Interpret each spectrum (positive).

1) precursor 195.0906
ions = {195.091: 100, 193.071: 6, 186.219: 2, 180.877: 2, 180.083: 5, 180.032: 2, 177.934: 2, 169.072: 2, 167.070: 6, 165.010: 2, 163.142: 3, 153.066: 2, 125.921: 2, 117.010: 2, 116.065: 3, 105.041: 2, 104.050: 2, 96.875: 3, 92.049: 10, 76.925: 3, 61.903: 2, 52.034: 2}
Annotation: Best ion formula, uncertain: C13H11N2+. A better scan would help confirm this. Observed at 3.0 min.

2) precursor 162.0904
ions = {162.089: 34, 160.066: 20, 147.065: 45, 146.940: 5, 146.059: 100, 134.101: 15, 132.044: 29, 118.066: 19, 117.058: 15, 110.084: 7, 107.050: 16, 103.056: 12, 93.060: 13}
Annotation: Best ion formula, uncertain: C10H12NO+. Possibly formed in the source. Observed at 2.8 min.
Assigned peaks: 162.089: C10H12NO+ precursor | 146.059: C9H8NO+ loss of CH4 | 132.044: C8H6NO+ loss of C2H6 | 118.066: C8H8N+ loss of C2H4O | 107.050: C7H7O+ loss of C3H5N | 103.056: C8H7+ loss of C2H5NO

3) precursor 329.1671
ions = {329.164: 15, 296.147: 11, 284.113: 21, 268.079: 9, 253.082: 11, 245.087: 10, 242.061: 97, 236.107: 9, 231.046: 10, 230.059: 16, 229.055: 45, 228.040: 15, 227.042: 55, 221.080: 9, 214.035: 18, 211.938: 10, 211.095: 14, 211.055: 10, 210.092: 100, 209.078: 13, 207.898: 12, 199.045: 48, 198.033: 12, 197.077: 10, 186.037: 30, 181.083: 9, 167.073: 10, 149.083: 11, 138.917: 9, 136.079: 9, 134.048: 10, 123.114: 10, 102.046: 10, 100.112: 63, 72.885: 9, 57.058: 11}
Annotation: Tentatively Levomepromazine, COc1ccc2c(c1)N(CC(C)CN(C)C)c1ccccc1S2 (C19H24N2OS, [M+H]+). Observed at 4.3 min.
Candidates for C19H24N2OS [M+H]+, with the chance of each: Levomepromazine, COc1ccc2c(c1)N(CC(C)CN(C)C)c1ccccc1S2 0.61 | 4-(2-methoxyphenothiazin-10-yl)-2,3-dimethylbutan-2-amine, COc1ccc2c(c1)N(CC(C)C(C)(C)N)c1ccccc1S2 0.03 | not listed 0.36
Assigned peaks: 329.164: C19H25N2OS+ precursor | 284.113: C17H18NOS+ loss of C2H7N | 242.061: C14H12NOS+ loss of C5H13N | 211.055: C14H11S+ loss of C5H14N2O | 186.037: C11H8NS+ loss of C8H17NO | 136.079: C5H14NOS+ loss of C14H11N | 100.112: C6H14N+

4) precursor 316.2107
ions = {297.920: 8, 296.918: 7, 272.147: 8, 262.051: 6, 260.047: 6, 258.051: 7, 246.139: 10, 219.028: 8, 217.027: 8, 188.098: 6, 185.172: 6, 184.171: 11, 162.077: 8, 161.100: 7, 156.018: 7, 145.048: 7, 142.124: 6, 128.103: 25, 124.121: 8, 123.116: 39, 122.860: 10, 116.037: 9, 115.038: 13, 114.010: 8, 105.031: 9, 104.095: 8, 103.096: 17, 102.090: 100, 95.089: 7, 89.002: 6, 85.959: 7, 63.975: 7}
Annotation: Best ion formula, uncertain: C16H30NO5+. A better scan would help confirm this. Observed at 3.0 min.
Candidates, with the chance of each: COC(=O)CCC(=O)OCCN1C(C)(C)CC(O)CC1(C)C as [M+H]+ 0.10 | CCC=CC[N+](C)(CCOC)CCOC(=O)CCC(=O)OC as [M]+ 0.05 | COC(=O)CCC(=O)OCCN1C(C)(C)CCC(O)C1(C)C as [M+H]+ 0.03 | not listed 0.82
Assigned peaks: 272.147: C13H22NO5+ loss of C3H8 | 184.171: C11H22NO+ loss of C5H8O4 | 162.077: C6H12NO4+ loss of C10H18O | 145.048: C6H9O4+ loss of C10H21NO | 142.124: C8H16NO+ loss of C8H14O4 | 123.116: C9H15+ loss of C7H15NO5 | 115.038: C5H7O3+ | 102.090: C5H12NO+

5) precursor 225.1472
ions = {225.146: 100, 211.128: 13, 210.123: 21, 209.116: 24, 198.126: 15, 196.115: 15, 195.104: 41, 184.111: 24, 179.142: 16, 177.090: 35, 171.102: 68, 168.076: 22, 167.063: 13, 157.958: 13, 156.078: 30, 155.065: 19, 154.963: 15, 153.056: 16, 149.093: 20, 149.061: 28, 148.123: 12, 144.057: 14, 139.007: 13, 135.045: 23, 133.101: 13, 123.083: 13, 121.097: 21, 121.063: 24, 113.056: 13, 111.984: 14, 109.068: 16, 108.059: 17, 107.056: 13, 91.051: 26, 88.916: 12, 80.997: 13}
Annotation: Best ion formula, uncertain: C13H21O3+. Observed at 4.7 min.

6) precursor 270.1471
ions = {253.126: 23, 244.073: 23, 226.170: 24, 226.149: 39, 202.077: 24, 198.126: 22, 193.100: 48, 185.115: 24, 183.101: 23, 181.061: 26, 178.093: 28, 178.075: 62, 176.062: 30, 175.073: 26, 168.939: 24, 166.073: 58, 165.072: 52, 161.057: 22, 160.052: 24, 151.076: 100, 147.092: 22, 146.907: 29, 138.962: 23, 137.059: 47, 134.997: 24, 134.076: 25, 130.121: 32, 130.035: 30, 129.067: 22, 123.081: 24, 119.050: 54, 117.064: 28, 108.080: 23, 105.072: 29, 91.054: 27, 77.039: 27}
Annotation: Best ion formula, uncertain: C17H20NO2+. Much of the strong signal is not assigned to this ion. Observed at 3.3 min.

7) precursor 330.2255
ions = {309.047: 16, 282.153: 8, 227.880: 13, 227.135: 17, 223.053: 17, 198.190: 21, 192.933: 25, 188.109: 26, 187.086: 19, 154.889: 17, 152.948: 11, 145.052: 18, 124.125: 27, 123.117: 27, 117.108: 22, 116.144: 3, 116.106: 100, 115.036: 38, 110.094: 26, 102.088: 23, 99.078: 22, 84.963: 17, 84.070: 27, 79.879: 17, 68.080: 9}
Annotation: Best ion formula, uncertain: C17H32NO5+. A better scan would help confirm this. Much of the strong signal is not assigned to this ion. Observed at 3.1 min.

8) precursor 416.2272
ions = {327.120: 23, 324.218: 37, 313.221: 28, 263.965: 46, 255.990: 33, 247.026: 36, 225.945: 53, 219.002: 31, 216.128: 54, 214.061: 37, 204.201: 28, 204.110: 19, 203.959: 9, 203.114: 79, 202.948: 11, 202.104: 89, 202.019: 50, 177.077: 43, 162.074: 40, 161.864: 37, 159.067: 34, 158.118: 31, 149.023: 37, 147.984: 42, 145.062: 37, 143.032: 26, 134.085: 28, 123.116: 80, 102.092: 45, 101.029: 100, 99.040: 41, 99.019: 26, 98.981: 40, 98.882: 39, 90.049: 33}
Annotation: Ion formula C20H34NO8+; adduct and structure open. A better scan would help confirm this. Much of the strong signal is not assigned to this ion. Observed at 3.2 min.

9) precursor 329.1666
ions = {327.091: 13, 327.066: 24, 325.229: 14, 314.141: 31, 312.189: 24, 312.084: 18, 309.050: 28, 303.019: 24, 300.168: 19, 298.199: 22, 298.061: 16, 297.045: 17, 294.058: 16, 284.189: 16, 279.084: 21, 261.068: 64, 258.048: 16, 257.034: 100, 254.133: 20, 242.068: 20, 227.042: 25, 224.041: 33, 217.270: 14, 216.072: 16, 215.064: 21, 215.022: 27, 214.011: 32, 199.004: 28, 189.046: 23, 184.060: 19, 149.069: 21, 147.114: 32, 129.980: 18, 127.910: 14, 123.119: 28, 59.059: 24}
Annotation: Best ion formula, uncertain: C19H25N2OS+. A better scan would help confirm this. Much of the strong signal is not assigned to this ion. Observed at 4.0 min.

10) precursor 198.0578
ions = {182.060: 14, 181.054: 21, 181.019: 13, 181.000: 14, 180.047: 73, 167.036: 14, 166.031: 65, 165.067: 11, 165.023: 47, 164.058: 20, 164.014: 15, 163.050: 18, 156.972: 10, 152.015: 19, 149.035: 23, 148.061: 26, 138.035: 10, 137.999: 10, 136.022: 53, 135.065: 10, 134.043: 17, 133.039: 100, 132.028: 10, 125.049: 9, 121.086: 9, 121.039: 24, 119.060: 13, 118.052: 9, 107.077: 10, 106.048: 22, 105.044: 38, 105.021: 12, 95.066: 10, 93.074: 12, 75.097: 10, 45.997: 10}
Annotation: Best ion formula, uncertain: C9H12NO2S+. Much of the strong signal is not assigned to this ion. Observed at 3.4 min.

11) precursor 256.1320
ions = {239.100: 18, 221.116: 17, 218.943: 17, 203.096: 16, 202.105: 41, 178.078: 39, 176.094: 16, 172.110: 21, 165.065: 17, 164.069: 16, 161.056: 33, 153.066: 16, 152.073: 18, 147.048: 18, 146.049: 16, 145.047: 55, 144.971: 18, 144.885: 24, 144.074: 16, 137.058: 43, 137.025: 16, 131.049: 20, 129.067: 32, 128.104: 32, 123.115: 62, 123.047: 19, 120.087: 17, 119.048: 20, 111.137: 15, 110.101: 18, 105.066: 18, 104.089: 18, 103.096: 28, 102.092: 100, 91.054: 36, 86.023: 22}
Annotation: Ion formula C16H18NO2+; adduct and structure open. A better scan would help confirm this. Much of the strong signal is not assigned to this ion. Observed at 3.0 min.

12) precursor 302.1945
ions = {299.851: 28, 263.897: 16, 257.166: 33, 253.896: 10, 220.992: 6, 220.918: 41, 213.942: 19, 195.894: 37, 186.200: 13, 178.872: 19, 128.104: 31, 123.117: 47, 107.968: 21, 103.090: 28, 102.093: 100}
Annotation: Ion formula C15H28NO5+; adduct and structure open. A better scan would help confirm this. Much of the strong signal is not assigned to this ion. Observed at 2.7 min.

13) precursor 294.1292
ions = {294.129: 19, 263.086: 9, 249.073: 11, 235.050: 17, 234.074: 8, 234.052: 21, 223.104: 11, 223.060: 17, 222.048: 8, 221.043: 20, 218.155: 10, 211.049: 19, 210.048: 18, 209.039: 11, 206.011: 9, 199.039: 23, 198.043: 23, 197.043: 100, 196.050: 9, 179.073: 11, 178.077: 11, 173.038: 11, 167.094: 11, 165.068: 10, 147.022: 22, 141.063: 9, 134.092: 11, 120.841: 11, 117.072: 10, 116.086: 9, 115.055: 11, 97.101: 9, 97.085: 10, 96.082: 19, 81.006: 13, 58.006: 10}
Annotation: Tentatively pimethixene, CN1CCC(=C2c3ccccc3Sc3ccccc32)CC1 (C19H19NS, [M+H]+). Likely class: Benzothiazepines. Observed at 4.2 min.
Candidates for C19H19NS [M+H]+, with the chance of each: pimethixene, CN1CCC(=C2c3ccccc3Sc3ccccc32)CC1 0.61 | 1-methyl-3-(thioxanthen-9-ylidenemethyl)pyrrolidine, CN1CCC(C=C2c3ccccc3Sc3ccccc32)C1 0.04 | not listed 0.35
Assigned peaks: 294.129: C19H20NS+ precursor | 263.086: C18H15S+ loss of CH5N | 249.073: C17H13S+ loss of C2H7N | 221.043: C15H9S+ loss of C4H11N | 197.043: C13H9S+ loss of C6H11N | 165.068: C13H9+ loss of C6H11NS | 117.072: C6H13S+ loss of C13H7N | 115.055: C9H7+ loss of C10H13NS | 97.101: C7H13+ loss of C12H7NS | 96.082: C6H10N+ loss of C13H10S

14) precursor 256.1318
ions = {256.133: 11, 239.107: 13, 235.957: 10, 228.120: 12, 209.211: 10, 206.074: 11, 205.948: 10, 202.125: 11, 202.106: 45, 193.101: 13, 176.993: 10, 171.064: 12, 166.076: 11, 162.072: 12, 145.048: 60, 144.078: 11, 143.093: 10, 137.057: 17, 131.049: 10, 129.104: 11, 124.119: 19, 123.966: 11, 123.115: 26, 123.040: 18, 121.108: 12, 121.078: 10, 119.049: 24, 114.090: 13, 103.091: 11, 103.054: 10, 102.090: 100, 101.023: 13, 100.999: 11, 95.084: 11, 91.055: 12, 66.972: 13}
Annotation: Ion formula C16H18NO2+; adduct and structure open. A better scan would help confirm this. Much of the strong signal is not assigned to this ion. Observed at 2.9 min.

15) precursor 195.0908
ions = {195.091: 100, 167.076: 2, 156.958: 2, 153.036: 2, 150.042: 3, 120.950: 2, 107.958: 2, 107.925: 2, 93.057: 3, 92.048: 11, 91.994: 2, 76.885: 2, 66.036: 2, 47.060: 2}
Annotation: Best ion formula, uncertain: C13H11N2+. A better scan would help confirm this. Observed at 3.0 min.

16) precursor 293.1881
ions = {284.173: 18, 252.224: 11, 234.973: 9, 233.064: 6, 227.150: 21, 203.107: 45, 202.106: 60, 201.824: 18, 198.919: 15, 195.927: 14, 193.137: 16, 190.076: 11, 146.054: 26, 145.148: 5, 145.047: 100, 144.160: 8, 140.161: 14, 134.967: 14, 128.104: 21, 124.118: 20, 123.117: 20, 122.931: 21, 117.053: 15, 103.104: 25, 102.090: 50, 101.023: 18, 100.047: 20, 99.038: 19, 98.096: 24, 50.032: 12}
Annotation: Best ion formula, uncertain: C16H25N2O3+. A better scan would help confirm this. Much of the strong signal is not assigned to this ion. Observed at 3.0 min.

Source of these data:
Mass spectrometer: maXis
Extract: methanol
Run type: standard
Dose: 10 µM
Project: NIH Pharmacologically Active Library
